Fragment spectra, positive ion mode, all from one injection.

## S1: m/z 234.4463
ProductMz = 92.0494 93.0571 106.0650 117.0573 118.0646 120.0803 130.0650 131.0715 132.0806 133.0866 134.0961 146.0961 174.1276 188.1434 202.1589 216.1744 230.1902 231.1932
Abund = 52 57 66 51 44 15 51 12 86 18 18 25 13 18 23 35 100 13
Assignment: Formula: undetermined. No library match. Retention 8.0 min.

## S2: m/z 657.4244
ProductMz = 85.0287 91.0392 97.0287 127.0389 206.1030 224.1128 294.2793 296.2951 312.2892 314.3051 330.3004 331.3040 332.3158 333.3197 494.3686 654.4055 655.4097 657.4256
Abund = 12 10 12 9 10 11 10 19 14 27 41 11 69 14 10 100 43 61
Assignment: C31H62NO13+; most likely C31H61NO13 as [M+H]+. No structure assigned. What was isolated is the M+1 isotope of that ion. Estimated probability 0.86. Retention 8.1 min.

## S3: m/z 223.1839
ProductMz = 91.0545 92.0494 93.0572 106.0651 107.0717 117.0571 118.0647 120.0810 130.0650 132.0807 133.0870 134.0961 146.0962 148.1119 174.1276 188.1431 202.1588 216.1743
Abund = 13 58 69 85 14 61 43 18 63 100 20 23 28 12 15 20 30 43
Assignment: Formula: undetermined. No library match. Retention 8.1 min.

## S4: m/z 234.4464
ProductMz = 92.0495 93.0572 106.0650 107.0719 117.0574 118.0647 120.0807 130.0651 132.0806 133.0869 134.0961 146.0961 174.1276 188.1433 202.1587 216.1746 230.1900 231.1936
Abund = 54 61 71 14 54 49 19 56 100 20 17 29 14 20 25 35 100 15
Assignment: Formula: undetermined. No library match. Retention 8.0 min.

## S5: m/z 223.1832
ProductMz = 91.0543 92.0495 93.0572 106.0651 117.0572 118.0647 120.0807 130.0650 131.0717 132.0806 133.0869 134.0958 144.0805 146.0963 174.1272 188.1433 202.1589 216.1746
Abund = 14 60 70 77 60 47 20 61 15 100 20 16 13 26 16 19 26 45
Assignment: Formula: undetermined. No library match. Retention 8.0 min.

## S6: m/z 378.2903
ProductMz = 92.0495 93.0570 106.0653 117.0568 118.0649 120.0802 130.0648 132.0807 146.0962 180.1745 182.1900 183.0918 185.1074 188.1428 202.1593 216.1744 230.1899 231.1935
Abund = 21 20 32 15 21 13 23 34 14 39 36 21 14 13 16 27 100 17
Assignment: Ranked ion formulas (unconfirmed): C25H36N3+ (92% of fragment height). If right, neutral C25H35N3, [M+H]+. Under C25H36N3+: fragment formulas: 185.1074 C12H13N2+, 183.0918 C12H11N2+, 182.1900 C12H24N+, 180.1745 C12H22N+, 130.0648 C9H8N+, 118.0649 C8H8N+, 106.0653 C7H8N+, 92.0495 C6H6N+. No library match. Retention 8.0 min.

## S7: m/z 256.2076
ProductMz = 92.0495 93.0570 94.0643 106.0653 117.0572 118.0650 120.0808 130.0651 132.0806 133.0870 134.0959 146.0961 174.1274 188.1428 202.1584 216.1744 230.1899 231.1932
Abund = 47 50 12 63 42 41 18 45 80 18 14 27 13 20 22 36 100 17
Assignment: C18H26N+; most likely C18H25N as [M+H]+. No structure assigned. Estimated probability 0.72. Retention 8.0 min.
Annotated peaks: 92.0495: C6H6N+; 94.0643: C6H8N+; 106.0653: C7H8N+; 118.0650: C8H8N+; 130.0651: C9H8N+

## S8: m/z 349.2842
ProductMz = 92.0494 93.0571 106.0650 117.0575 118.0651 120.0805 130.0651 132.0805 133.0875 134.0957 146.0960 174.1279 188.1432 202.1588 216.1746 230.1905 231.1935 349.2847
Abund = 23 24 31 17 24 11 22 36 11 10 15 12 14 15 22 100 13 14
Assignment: C21H37N2O2+; most likely C21H36N2O2 as [M+H]+. No structure assigned. Estimated probability 0.72. Retention 8.0 min.
Annotated peaks: 92.0494: C6H6N+; 106.0650: C7H8N+; 118.0651: C8H8N+; 130.0651: C9H8N+; 349.2847: precursor

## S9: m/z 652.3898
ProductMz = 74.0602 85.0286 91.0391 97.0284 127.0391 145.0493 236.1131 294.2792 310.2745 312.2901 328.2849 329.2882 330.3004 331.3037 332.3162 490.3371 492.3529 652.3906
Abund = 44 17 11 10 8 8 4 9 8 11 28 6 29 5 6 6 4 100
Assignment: Ion formula probably C31H58NO13+. Estimated probability 0.82. Retention 8.0 min.
Annotated peaks: 74.0602: C3H8NO+; 85.0286: C4H5O2+; 91.0391: C3H7O3+; 97.0284: C5H5O2+; 127.0391: C6H7O3+; 145.0493: C6H9O4+; 236.1131: C9H18NO6+; 294.2792: C19H36NO+; 310.2745: C19H36NO2+; 312.2901: C19H38NO2+; 328.2849: C19H38NO3+; 330.3004: C19H40NO3+; 332.3162: C19H42NO3+; 490.3371: C25H48NO8+; 492.3529: C25H50NO8+; 652.3906: precursor

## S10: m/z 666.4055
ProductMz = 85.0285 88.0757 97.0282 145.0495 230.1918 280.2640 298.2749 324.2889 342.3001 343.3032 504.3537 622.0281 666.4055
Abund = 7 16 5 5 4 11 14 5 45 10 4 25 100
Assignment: A weak lead: Hex2Cer 20:1;O2, C32H59NO13, [M+H]+. Estimated probability 0.57. Retention 8.1 min.
Annotated peaks: 85.0285: C4H5O2+; 88.0757: C4H10NO+; 97.0282: C5H5O2+; 145.0495: C6H9O4+; 280.2640: C18H34NO+; 298.2749: C18H36NO2+; 324.2889: C20H38NO2+; 342.3001: C20H40NO3+; 504.3537: C26H50NO8+; 666.4055: precursor

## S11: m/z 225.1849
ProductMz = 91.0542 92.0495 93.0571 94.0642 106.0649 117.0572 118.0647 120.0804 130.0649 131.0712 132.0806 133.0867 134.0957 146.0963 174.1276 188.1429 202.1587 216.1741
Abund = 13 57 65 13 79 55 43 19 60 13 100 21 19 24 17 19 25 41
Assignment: Formula: undetermined. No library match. Retention 8.0 min.

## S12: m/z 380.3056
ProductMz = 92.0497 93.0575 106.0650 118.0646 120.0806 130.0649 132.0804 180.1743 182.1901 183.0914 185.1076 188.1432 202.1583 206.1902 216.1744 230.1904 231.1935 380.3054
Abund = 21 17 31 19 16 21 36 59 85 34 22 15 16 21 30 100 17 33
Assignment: Low-mass fragments fit 130.0649 C9H8N+, 118.0646 C8H8N+, 106.0650 C7H8N+, 92.0497 C6H6N+. Often a marker: 130.0649 (indole methylene); isomers are possible. Ranked ion formulas (unconfirmed): C25H38N3+ (93% of fragment height). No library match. Retention 8.1 min.

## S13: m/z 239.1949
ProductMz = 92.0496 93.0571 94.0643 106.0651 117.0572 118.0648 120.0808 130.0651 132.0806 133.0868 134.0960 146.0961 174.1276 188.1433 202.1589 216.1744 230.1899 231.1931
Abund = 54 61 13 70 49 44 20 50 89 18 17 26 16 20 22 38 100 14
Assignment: Formula: undetermined. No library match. Retention 8.0 min.

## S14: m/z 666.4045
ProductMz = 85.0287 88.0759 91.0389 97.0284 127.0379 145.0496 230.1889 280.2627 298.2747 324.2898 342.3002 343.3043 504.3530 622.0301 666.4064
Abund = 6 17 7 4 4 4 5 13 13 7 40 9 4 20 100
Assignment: A weak lead: Hex2Cer 20:1;O2, C32H59NO13, [M+H]+. Estimated probability 0.57. Retention 8.1 min.
Annotated peaks: 85.0287: C4H5O2+; 88.0759: C4H10NO+; 91.0389: C3H7O3+; 97.0284: C5H5O2+; 127.0379: C6H7O3+; 145.0496: C6H9O4+; 280.2627: C18H34NO+; 298.2747: C18H36NO2+; 324.2898: C20H38NO2+; 342.3002: C20H40NO3+; 504.3530: C26H50NO8+; 666.4064: precursor

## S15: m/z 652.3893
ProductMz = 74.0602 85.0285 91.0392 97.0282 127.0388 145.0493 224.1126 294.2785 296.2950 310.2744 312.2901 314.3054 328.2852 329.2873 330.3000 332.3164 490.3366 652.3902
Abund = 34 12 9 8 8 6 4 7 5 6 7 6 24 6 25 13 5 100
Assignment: Ion formula probably C31H58NO13+. Estimated probability 0.82. Retention 8.1 min.
Annotated peaks: 74.0602: C3H8NO+; 85.0285: C4H5O2+; 91.0392: C3H7O3+; 97.0282: C5H5O2+; 127.0388: C6H7O3+; 145.0493: C6H9O4+; 224.1126: C8H18NO6+; 294.2785: C19H36NO+; 296.2950: C19H38NO+; 310.2744: C19H36NO2+; 312.2901: C19H38NO2+; 314.3054: C19H40NO2+; 328.2852: C19H38NO3+; 330.3000: C19H40NO3+; 332.3164: C19H42NO3+; 490.3366: C25H48NO8+; 652.3902: precursor

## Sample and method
Sample origin: Xestospongia (sponge)
Study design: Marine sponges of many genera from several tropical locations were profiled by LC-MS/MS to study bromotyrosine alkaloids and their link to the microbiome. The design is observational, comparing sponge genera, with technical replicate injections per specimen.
Run details: setting: Solomon Islands; method: C18 reversed phase, positive ESI, Bruker ImpactII Qq-TOF; extract: dichloromethane-methanol (1:1); material: frozen sponge tissue
Title: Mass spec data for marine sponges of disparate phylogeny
